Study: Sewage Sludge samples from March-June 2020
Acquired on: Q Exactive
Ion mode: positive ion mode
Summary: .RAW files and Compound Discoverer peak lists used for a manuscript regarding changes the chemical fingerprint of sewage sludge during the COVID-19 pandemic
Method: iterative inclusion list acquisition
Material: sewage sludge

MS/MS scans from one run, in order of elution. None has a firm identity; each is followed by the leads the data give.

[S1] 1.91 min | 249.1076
56.0503  0.179 = C3H6N+, 73.8994  0.027, 74.0607  1.000 = C3H8NO+, 84.0449  0.594 = C4H6NO+, 84.0812  0.044 = C5H10N+, 88.0398  0.033, 102.0553  0.448 = C4H8NO2+ (piece *CCC(N)C(=O)O), 110.0717  0.044, 117.9994  0.031, 120.0656  0.656 = C4H10NO3+ (piece *NC(C(=O)O)C(C)O), 130.0498  0.297 = C5H8NO3+ (piece *C(=O)CCC(N)C(=O)O), 132.1026  0.033, 140.0708  0.095 = C7H10NO2+, 148.0603  0.313 = C5H10NO4+ (piece *C(=O)NC(C(=O)O)C(C)O), 170.0450  0.056 = C7H8NO4+ loss of C2H9NO2, 185.0916  0.075 = C8H13N2O3+ loss of CH2O2 + H2O, 186.0759  0.080 = C8H12NO4+ loss of CH5NO2, 189.9350  0.033, 213.0884  0.033, 231.0974  0.215 = C9H15N2O5+ loss of H2O, 232.0812  0.047, 249.1079  0.344 = C9H17N2O6+ (precursor)
Annotation?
Likely gamma-glutamylthreonine, CC(O)C(NC(=O)CCC(N)C(=O)O)C(=O)O (C9H16N2O6, [M+H]+). (p = 0.76).
Ranked candidates for C9H16N2O6 [M+H]+: gamma-glutamylthreonine, CC(O)C(NC(=O)CCC(N)C(=O)O)C(=O)O (0.76) | other (0.24)

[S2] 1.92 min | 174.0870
55.0552  0.042 = C4H7+, 60.0453  0.094 = C2H6NO+, 60.0565  0.143, 67.0549  0.024, 69.0342  0.025, 70.0659  1.000 = C4H8N+, 71.0499  0.249 = C4H7O+, 72.0815  0.188 = C4H10N+, 84.0451  0.028, 84.0814  0.282 = C5H10N+ loss of CH2N2O3, 85.0291  0.129 = C4H5O2+ loss of C2H7N3O, 85.0402  0.023, 85.0655  0.032, 86.0607  0.024, 86.0970  0.076 = C5H12N+ loss of CN2O3, 88.0761  0.042 = C4H10NO+ loss of C2H2N2O2, 96.0452  0.026, 97.0289  0.110 = C5H5O2+ loss of CH7N3O, 112.0872  0.047 = C5H10N3+ loss of CH2O3, 114.0552  0.423 = C5H8NO2+ loss of CH4N2O, 115.0392  0.214 = C5H7O3+ loss of CH5N3, 126.0551  0.037, 128.0707  0.089, 129.1023  0.070, 130.0862  0.024, 130.0976  0.044 = C5H12N3O+ loss of CO2, 131.0452  0.023, 132.0655  0.025, 146.0928  0.034, 174.0876  0.455 = C6H12N3O3+ (precursor)
What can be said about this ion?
Tentative composition C6H12N3O3+. (p = 0.54).
Ranked candidates for C6H11N3O3 [M+H]+: 2-oxoarginine, N=C(N)NCCCC(=O)C(=O)O (0.39) | other (0.61)

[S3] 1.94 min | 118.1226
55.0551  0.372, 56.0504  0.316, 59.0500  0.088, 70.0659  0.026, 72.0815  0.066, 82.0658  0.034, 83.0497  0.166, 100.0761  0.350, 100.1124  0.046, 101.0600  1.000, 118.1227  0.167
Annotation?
Ion C6H16NO+, likely [M+H]+ of C6H15NO; structure open. Much of the strong signal is not assigned to this ion.

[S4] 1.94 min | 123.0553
72.9379  0.044, 79.0551  0.025, 81.0454  0.705 = C4H5N2+ loss of C2H2O, 81.0704  0.018, 90.9482  0.050, 95.0608  0.389 = C5H7N2+ loss of CO, 99.0556  0.085, 108.9585  0.029, 123.0553  1.000 = C6H7N2O+ (precursor)
Annotation?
Likely imidazole propionate, O=C(O)CCc1c[nH]cn1 (C6H8N2O2, [M+H-H2O]+). (p = 0.80).
Ranked candidates for C6H8N2O2 [M+H-H2O]+: imidazole propionate, O=C(O)CCc1c[nH]cn1 (0.80) | other (0.20)

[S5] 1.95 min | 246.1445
55.0551  0.044 = C4H7+, 70.0659  0.204 = C4H8N+, 71.0693  0.094, 72.0815  0.697 = C4H10N+, 84.0450  0.144 = C4H6NO+, 84.0814  0.101 = C5H10N+, 101.0713  0.047 = C4H9N2O+, 112.0871  0.024, 129.1022  0.027, 130.0499  0.642 = C5H8NO3+, 141.0660  0.030, 147.0763  1.000 = C5H11N2O3+ loss of C5H9NO, 147.1128  0.033, 171.0764  0.021, 187.0717  0.025, 201.0970  0.027, 229.1183  0.073 = C10H17N2O4+ loss of NH3, 246.1446  0.253 = C10H20N3O4+ (precursor)
Best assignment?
[M+H]+ of C10H19N3O4; a weak lead is H-Val-Gln-OH, CC(C)C(N)C(=O)NC(CCC(N)=O)C(=O)O or something close to it. (p = 0.64).
Ranked candidates for C10H19N3O4 [M+H]+: H-Val-Gln-OH, CC(C)C(N)C(=O)NC(CCC(N)=O)C(=O)O (0.64) | other (0.36)

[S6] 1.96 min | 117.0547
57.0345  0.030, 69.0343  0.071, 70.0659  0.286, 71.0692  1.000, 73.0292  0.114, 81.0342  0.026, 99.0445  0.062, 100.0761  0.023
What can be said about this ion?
Small ions: 99.0445 C5H7O2+, 73.0292 C3H5O2+.

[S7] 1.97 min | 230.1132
60.0816  0.058 = C3H10N+, 70.0659  0.146 = C4H8N+, 87.0559  0.118 = C3H7N2O+, 116.0708  0.317 = C5H10NO2+, 125.0710  0.155 = C6H9N2O+, 127.0325  0.208, 153.0657  0.025, 171.0762  0.428 = C7H11N2O3+ loss of C2H5NO, 186.1057  0.140, 195.0763  0.326 = C9H11N2O3+ loss of H2O + NH3, 196.0602  1.000, 212.1027  0.065 = C9H14N3O3+ loss of H2O, 213.0867  0.359 = C9H13N2O4+ loss of NH3, 230.1140  0.062 = C9H16N3O4+ (precursor)
Best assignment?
The ion is C9H16N3O4+. Class: Carboxylic acids and derivatives. (p = 1.00)

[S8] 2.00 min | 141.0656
81.0454  0.172 = C4H5N2+ loss of C2H4O2, 95.0608  0.109 = C5H7N2+ loss of CH2O2, 95.0860  0.022, 123.0554  1.000 = C6H7N2O+ loss of H2O, 141.0656  0.282 = C6H9N2O2+ (precursor)
Best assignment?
[M+H]+ of C6H8N2O2; best candidate, uncertain: imidazole propionate, O=C(O)CCc1c[nH]cn1. (p = 0.53).
Ranked candidates for C6H8N2O2 [M+H]+: imidazole propionate, O=C(O)CCc1c[nH]cn1 (0.53) | 2-(1,2-dihydropyrazin-2-yl)acetic acid, O=C(O)CC1C=NC=CN1 (0.05) | other (0.42)

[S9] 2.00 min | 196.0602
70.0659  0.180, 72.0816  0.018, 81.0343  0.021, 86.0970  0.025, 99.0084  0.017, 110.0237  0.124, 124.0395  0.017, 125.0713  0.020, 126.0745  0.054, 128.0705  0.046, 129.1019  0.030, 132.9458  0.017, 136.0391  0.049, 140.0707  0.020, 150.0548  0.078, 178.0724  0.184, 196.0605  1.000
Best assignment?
The ion is C9H10NO4+. Possibly formed in the source.

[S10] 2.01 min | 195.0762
60.0564  0.036, 69.0705  0.022, 70.0659  0.116 = C4H8N+, 72.0814  0.064, 82.0658  0.026, 84.0451  0.095 = C4H6NO+, 84.0815  0.223, 86.0971  0.345, 88.0399  0.049 = C3H6NO2+, 98.0229  0.021, 99.0922  0.024, 102.0555  0.033, 110.0237  0.031, 116.0706  0.034, 125.0710  1.000 = C6H9N2O+ loss of C3H2O2, 127.0865  0.082, 129.1022  0.147, 130.0862  0.091, 130.0965  0.027, 134.9252  0.028, 147.1128  0.066, 152.0699  0.055, 153.0655  0.159 = C7H9N2O2+ loss of C2H2O, 158.0917  0.022, 168.9672  0.033, 171.0759  0.026, 175.1188  0.255, 187.1076  0.037, 195.0759  0.626 = C9H11N2O3+ (precursor)
What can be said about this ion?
Tentative composition C9H11N2O3+. Possibly formed in the source. (p = 0.62)

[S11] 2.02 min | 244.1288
70.0659  0.216 = C4H8N+, 83.0610  0.356 = C4H7N2+, 84.0450  0.410 = C4H6NO+, 101.0715  0.040 = C4H9N2O+, 116.0708  0.748 = C5H10NO2+, 129.0658  0.091 = C5H9N2O2+, 181.0969  0.116 = C9H13N2O2+ loss of CH5NO2, 209.0919  0.106 = C10H13N2O3+ loss of H2O + NH3, 226.1183  1.000 = C10H16N3O3+ loss of H2O, 227.1023  0.815 = C10H15N2O4+ loss of NH3
Annotation?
[M+H]+ of C10H17N3O4; a weak lead is glutaminylproline, NC(=O)CCC(N)C(=O)N1CCCC1C(=O)O or something close to it. (p = 0.61).
Ranked candidates for C10H17N3O4 [M+H]+: glutaminylproline, NC(=O)CCC(N)C(=O)N1CCCC1C(=O)O (0.61) | other (0.39)

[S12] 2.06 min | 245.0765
56.9439  0.022, 70.0659  0.234 = C4H8N+, 71.0693  0.048, 72.0810  0.028, 83.0609  0.230 = C4H7N2+, 83.9042  0.021, 84.0450  0.264 = C4H6NO+, 84.0644  0.080, 84.0814  0.047 = C5H10N+, 85.0481  0.119, 100.0398  0.081 = C4H6NO2+, 101.9599  0.022, 116.0707  0.353 = C5H10NO2+, 117.0742  0.296, 120.0440  0.030, 125.0345  0.375 = C5H5N2O2+, 129.0660  0.038, 129.1024  0.051 = C6H13N2O+, 130.0693  0.034, 138.0548  0.055 = C7H8NO2+, 139.0501  0.042 = C6H7N2O2+, 148.0394  0.057 = C8H6NO2+ loss of CH7NO4, 151.0491  0.028, 155.0449  0.290 = C6H7N2O3+ loss of C3H6O3, 163.0501  0.107 = C8H7N2O2+ loss of CH6O4, 166.0498  0.042 = C8H8NO3+ loss of CH5NO3, 167.0448  0.156 = C7H7N2O3+ loss of C2H6O3, 179.0444  0.155, 181.0970  0.031, 182.1006  0.086, 191.0447  0.334 = C9H7N2O3+ loss of 3 H2O, 209.0554  0.421 = C9H9N2O4+ loss of 2 H2O, 210.0949  0.082, 227.1216  1.000, 228.1056  0.797, 245.0767  0.049 = C9H13N2O6+ (precursor)
Which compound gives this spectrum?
The ion is C9H13N2O6+. (p = 1.00)

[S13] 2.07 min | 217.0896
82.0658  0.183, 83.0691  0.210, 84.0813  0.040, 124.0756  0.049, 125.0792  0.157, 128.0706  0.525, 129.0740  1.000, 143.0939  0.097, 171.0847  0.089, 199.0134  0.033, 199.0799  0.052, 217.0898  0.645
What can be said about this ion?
The ion is C9H14NO5+. What was isolated is the M+1 isotope of that ion.

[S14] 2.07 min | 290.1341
55.0551  0.069 = C4H7+, 70.0657  0.067 = C4H8N+, 72.0815  1.000 = C4H10N+, 74.0609  0.080 = C3H8NO+, 84.0450  0.066 = C4H6NO+, 84.0814  0.285 = C5H10N+, 102.0555  0.146 = C4H8NO2+, 116.0705  0.253 = C5H10NO2+, 128.0706  0.093 = C6H10NO2+, 130.0862  0.218 = C6H12NO2+, 144.0656  0.067 = C6H10NO3+, 147.1125  0.138 = C6H15N2O2+, 155.0805  0.072, 161.8468  0.053, 166.9094  0.055, 173.0557  0.059 = C6H9N2O4+, 173.0924  0.176 = C7H13N2O3+, 187.1071  0.107, 191.0663  0.219 = C6H11N2O5+ loss of C5H9NO, 201.0868  0.130 = C8H13N2O4+ loss of C3H7NO2, 215.1026  0.159 = C9H15N2O4+ loss of C2H5NO2
Identity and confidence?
[M+H]+ of C11H19N3O6; a weak lead is Val-Asp-Gly, CC(C)C(N)C(=O)NC(CC(=O)O)C(=O)NCC(=O)O or something close to it. (p = 0.53).
Ranked candidates for C11H19N3O6 [M+H]+: Val-Asp-Gly, CC(C)C(N)C(=O)NC(CC(=O)O)C(=O)NCC(=O)O (0.53) | other (0.47)

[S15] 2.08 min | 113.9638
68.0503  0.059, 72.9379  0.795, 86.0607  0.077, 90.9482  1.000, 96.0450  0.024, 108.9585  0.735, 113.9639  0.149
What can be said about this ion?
Reads as iron adduct ion (FeC2H4NO+). (p = 0.97)

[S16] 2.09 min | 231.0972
70.0659  0.315 = C4H8N+, 88.0399  0.375 = C3H6NO2+, 116.0708  1.000 = C5H10NO2+, 125.0711  0.109 = C6H9N2O+, 171.0763  0.281 = C7H11N2O3+ loss of C2H4O2, 185.0914  0.039, 195.0393  0.022, 195.0762  0.047 = C9H11N2O3+ loss of 2 H2O, 196.0603  0.656 = C9H10NO4+ loss of H2O + NH3, 197.0636  0.020, 213.0866  0.181, 214.0705  0.053, 231.0972  0.329 = C9H15N2O5+ (precursor)
What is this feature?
Likely Aspartyl-proline, NC(CC(=O)O)C(=O)N1CCCC1C(=O)O or a close isomer (C9H14N2O5, [M+H]+). (p = 0.71).
Ranked candidates for C9H14N2O5 [M+H]+: Aspartyl-proline, NC(CC(=O)O)C(=O)N1CCCC1C(=O)O (0.71) | other (0.29)
